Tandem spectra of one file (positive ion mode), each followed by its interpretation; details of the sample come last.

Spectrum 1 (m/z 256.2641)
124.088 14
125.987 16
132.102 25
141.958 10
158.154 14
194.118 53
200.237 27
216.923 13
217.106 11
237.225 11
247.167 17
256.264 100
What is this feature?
Composition C16H34NO+; not identified further. A better scan would help confirm this. RT = 7.7 min

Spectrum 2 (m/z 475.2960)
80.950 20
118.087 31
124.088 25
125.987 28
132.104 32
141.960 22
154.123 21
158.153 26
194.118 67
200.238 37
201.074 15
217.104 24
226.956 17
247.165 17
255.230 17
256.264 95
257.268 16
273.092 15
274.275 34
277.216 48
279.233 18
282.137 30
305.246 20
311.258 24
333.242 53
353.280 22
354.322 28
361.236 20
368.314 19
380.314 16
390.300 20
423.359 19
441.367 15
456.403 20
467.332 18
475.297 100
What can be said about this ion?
Composition C28H44O4P+; not identified further. A better scan would help confirm this. Much of the strong signal is not assigned to this ion. RT = 7.7 min

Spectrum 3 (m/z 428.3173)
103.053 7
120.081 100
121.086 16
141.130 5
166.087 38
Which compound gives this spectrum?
Tentatively the lipid FA 18:2 amide of phenylalanine (C27H41NO3, [M+H]+). RT = 7.9 min.
Peaks:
103.053 C8H7+
120.081 C8H10N+
166.087 C9H12NO2+

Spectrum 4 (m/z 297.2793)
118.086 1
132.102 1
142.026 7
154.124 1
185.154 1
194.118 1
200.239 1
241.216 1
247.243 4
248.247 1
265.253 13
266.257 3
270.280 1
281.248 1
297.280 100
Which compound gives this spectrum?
Tentatively the lipid FA 18:1 methyl ester (C19H36O2, [M+H]+). RT = 7.9 min.
Peaks:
185.154 C11H21O2+ (loss of C8H16)
241.216 C15H29O2+ (loss of C4H8)
247.243 C18H31+ (loss of CH6O2)
265.253 C18H33O+ (loss of CH4O)
281.248 C18H33O2+ (loss of CH4)
297.280 C19H37O2+ precursor

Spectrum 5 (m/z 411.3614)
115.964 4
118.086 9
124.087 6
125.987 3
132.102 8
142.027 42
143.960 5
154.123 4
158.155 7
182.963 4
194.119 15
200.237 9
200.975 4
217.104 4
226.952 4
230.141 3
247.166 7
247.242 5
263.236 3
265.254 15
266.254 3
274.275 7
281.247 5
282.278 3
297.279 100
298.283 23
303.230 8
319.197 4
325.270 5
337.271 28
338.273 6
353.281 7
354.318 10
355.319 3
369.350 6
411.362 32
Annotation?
Best ion formula, uncertain: C29H47O+. A better scan would help confirm this. Much of the strong signal is not assigned to this ion. RT = 8.0 min

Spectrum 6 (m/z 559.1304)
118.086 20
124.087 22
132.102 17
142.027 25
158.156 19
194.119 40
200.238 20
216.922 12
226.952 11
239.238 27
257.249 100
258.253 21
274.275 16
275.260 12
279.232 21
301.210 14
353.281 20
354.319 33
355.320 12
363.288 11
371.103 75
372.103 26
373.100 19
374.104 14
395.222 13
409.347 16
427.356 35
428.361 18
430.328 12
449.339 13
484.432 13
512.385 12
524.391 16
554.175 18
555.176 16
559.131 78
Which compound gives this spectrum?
Likely siloxane background ion. A better scan would help confirm this. RT = 8.2 min

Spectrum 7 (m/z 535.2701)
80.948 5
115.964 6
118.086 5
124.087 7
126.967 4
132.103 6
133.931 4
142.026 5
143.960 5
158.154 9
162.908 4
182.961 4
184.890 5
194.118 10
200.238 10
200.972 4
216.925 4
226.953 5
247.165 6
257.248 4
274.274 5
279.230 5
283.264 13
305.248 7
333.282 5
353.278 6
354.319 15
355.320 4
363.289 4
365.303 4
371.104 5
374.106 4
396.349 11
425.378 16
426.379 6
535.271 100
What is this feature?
By mass alone: 118.086 C5H12NO2+. RT = 8.3 min

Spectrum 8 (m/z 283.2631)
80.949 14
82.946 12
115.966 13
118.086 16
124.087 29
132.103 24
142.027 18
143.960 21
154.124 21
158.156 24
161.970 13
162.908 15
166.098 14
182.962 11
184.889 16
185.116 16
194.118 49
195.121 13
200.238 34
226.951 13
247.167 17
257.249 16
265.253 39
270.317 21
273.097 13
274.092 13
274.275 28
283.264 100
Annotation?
Best ion formula, uncertain: C18H35O2+. Much of the strong signal is not assigned to this ion. RT = 8.3 min

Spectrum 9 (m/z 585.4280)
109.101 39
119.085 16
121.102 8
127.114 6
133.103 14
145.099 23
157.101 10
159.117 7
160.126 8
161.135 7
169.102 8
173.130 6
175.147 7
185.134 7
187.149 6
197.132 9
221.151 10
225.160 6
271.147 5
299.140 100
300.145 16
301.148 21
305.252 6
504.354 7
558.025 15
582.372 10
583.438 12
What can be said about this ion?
Best ion formula, uncertain: C40H57O3+. A better scan would help confirm this. RT = 8.8 min

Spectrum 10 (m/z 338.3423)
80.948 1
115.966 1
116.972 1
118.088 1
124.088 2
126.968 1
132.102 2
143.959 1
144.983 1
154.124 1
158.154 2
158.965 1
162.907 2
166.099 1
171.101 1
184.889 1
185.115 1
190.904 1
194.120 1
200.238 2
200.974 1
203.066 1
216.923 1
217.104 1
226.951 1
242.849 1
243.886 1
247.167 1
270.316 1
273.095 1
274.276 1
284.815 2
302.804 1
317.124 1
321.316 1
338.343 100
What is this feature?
Best ion formula, uncertain: C22H44NO+. RT = 9.1 min

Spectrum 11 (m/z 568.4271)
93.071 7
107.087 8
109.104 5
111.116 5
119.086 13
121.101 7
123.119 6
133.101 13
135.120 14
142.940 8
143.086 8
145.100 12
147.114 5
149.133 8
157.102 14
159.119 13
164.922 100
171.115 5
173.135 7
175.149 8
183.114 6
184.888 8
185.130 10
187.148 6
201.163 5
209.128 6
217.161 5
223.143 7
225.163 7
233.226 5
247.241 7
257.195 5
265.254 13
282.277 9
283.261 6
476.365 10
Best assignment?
By mass alone: 157.102 C12H13+, 149.133 C11H17+, 123.119 C9H15+, 111.116 C8H15+, 107.087 C8H11+, 93.071 C7H9+. RT = 9.1 min

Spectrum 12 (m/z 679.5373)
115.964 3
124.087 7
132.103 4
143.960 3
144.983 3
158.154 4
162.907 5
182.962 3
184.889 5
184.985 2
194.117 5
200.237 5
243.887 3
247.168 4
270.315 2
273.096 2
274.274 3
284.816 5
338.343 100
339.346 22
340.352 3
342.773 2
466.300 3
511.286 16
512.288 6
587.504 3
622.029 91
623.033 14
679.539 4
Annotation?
Composition C36H76N2O7P+; not identified further. A better scan would help confirm this. Much of the strong signal is not assigned to this ion. RT = 9.1 min

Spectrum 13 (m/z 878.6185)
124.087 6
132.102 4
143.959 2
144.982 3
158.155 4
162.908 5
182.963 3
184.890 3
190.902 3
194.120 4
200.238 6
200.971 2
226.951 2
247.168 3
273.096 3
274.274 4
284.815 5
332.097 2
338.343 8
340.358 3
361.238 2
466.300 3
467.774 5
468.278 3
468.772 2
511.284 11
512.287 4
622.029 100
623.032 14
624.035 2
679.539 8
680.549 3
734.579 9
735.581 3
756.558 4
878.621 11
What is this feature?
Composition C46H88NO14+; not identified further. A better scan would help confirm this. Much of the strong signal is not assigned to this ion. RT = 9.2 min

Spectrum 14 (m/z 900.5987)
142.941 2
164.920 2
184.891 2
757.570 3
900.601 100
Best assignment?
Best ion formula, uncertain: C46H87NNaO14+. This ion alone may not settle the call. RT = 9.2 min

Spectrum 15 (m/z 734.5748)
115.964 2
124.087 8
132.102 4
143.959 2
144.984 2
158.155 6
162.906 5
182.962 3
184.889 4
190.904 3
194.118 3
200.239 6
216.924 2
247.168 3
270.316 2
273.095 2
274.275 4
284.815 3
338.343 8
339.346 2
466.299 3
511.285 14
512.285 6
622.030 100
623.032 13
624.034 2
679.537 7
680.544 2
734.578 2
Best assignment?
Composition C40H80NO10+; not identified further. A better scan would help confirm this. Much of the strong signal is not assigned to this ion. RT = 9.2 min

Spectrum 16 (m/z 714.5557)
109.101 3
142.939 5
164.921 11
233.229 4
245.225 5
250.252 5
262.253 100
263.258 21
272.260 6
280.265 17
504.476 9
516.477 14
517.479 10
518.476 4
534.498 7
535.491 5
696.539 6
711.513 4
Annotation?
Tentatively the lipid HexCer 34:2;O3 (C40H75NO9, [M+H]+). RT = 9.2 min.
Peaks:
250.252 C17H32N+
262.253 C18H32N+
272.260 C16H34NO2+
280.265 C18H34NO+
504.476 C33H62NO2+
516.477 C34H62NO2+ (loss of C6H14O7)
517.479 C38H61+ (loss of C2H15NO9)
535.491 C38H63O+ (loss of C2H13NO8)
696.539 C40H74NO8+ (loss of H2O)

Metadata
Sample origin: Homo sapiens
Acquired on: maXis
Preparation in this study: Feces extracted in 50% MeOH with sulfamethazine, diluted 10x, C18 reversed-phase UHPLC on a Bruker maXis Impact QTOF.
Method: C18 RP-UHPLC, Bruker maXis Impact
Treatment: no buffer
Clinical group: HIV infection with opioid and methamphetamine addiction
Extract: 50% methanol
Material: feces
Project: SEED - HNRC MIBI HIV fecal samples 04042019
